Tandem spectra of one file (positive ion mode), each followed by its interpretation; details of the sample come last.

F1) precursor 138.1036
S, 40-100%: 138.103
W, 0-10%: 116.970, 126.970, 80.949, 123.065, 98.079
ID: Tentative composition C7H12N3+. This scan alone may not settle the call. RT 795 s.

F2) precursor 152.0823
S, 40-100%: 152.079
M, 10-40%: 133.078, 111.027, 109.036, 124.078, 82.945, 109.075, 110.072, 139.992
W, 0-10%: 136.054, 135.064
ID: Tentative composition C7H10N3O+. This scan alone may not settle the call. RT 793 s.

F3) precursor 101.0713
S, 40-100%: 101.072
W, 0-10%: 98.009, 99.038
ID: Tentative composition C4H9N2O+. This scan alone may not settle the call. RT 787 s.

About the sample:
Organism or sample type: Citrus sinensis
Instrument: maXis 4G
Study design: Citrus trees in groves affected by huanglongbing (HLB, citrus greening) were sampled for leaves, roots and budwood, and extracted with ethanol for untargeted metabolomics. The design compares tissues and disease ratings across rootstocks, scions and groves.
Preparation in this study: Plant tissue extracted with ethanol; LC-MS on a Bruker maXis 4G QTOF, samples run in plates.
Strain: Hamlin
Health: Sick
Genotype: rootstock: Swingle
Material: Leaf
Hlb disease rating: 3.5
Data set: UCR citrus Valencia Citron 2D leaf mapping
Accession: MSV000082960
